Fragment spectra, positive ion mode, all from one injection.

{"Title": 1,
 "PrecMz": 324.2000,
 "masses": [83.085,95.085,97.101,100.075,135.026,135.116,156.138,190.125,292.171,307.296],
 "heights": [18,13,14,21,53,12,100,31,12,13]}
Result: Best ion formula, uncertain: C14H30NO7+. This spectrum alone may not be enough to confirm it. RT = 10.9 min

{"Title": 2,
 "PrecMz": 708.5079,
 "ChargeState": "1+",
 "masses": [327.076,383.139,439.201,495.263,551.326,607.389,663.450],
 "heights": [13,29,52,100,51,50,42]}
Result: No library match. Ranked ion formulas (unconfirmed): C44H71NO4P+, score 0.16. Mass differences fit C2H7N to 663.450. RT = 10.9 min

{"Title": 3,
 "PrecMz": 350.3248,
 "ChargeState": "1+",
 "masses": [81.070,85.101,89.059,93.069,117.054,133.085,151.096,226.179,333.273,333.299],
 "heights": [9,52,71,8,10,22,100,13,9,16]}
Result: [M+NH4]+ of C19H40O4; a weak lead is 2-[2-(2-tridecoxyethoxy)ethoxy]ethanol, CCCCCCCCCCCCCOCCOCCOCCO or something close to it. Class: Organooxygen compounds. RT = 10.8 min.
Candidates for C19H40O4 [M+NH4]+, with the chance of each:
- 2-[2-(2-tridecoxyethoxy)ethoxy]ethanol, CCCCCCCCCCCCCOCCOCCOCCO, p=0.55
- something else, p=0.45

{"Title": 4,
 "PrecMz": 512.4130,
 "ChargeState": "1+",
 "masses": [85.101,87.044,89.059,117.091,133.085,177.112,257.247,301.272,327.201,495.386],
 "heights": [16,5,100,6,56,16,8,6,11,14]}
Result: [M+NH4]+ of C26H54O8; probably Dodecylheptaglycol, CCCCCCCCCCCCOCCOCCOCCOCCOCCOCCOCCO or a near isomer. Class: Organooxygen compounds. RT = 10.9 min.
Candidates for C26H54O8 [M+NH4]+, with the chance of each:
- Dodecylheptaglycol, CCCCCCCCCCCCOCCOCCOCCOCCOCCOCCOCCO, p=0.70
- something else, p=0.30

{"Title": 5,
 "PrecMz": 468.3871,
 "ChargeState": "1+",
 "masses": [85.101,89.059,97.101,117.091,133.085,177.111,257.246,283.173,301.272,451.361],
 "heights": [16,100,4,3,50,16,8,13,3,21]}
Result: C24H54NO7+; most likely C24H50O7 as [M+NH4]+. No structure assigned. Class: Organooxygen compounds. RT = 10.9 min.
Candidates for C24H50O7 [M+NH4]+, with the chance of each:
- Hexaethylene glycol monododecyl ether, CCCCCCCCCCCCOCCOCCOCCOCCOCCOCCO, p=0.38
- CCCCCCCCCCC(C)OCCOCCOCCOCCOCCOCCO (in silico), p=0.05
- something else, p=0.57

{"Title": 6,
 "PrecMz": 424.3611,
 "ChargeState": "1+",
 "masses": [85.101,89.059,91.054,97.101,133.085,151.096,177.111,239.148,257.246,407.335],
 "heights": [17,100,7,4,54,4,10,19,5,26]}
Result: [M+NH4]+ of C22H46O6; probably Laureth-5, CCCCCCCCCCCCOCCOCCOCCOCCOCCO or a near isomer. Class: Organooxygen compounds. RT = 10.9 min.
Candidates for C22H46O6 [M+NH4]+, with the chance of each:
- Laureth-5, CCCCCCCCCCCCOCCOCCOCCOCCOCCO, p=0.82
- something else, p=0.18

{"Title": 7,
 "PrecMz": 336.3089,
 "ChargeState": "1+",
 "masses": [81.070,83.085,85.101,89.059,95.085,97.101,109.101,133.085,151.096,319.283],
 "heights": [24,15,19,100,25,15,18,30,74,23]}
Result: [M+NH4]+ of C18H38O4; probably Triethylene Glycol Monododecyl Ether, CCCCCCCCCCCCOCCOCCOCCO or a near isomer. Class: Organooxygen compounds. RT = 10.9 min.
Candidates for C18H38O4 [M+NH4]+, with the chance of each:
- Triethylene Glycol Monododecyl Ether, CCCCCCCCCCCCOCCOCCOCCO, p=0.78
- 2-[2-[2-(3-methylundecoxy)ethoxy]ethoxy]ethanol, CCCCCCCCC(C)CCOCCOCCOCCO, p=0.03
- something else, p=0.19

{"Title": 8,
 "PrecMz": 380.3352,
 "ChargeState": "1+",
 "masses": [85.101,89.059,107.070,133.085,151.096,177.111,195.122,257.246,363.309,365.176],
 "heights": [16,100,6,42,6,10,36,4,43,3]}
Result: Peaks explained: 363.309 C20H43O5+, 195.122 C8H19O5+. [M+NH4]+ of C20H42O5; probably 3,6,9,12-Tetraoxatetracosan-1-ol, CCCCCCCCCCCCOCCOCCOCCOCCO or a near isomer. Class: Organooxygen compounds. RT = 10.9 min.
Candidates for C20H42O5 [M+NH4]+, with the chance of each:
- 3,6,9,12-Tetraoxatetracosan-1-ol, CCCCCCCCCCCCOCCOCCOCCOCCO, p=0.83
- 2-[2-[2-[2-(3-methylundecoxy)ethoxy]ethoxy]ethoxy]ethanol, CCCCCCCCC(C)CCOCCOCCOCCOCCO, p=0.06
- something else, p=0.11

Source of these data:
Source given for the study: environmental samples
MS platform: Q Exactive
Study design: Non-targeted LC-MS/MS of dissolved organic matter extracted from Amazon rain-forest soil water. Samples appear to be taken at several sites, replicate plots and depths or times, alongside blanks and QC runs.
This injection: method: C18 reverse phase, positive mode, Q Exactive; material: soil dissolved organic matter; extract: solid phase extraction (PPL), methanol
Data set: Soil DOM
Keywords: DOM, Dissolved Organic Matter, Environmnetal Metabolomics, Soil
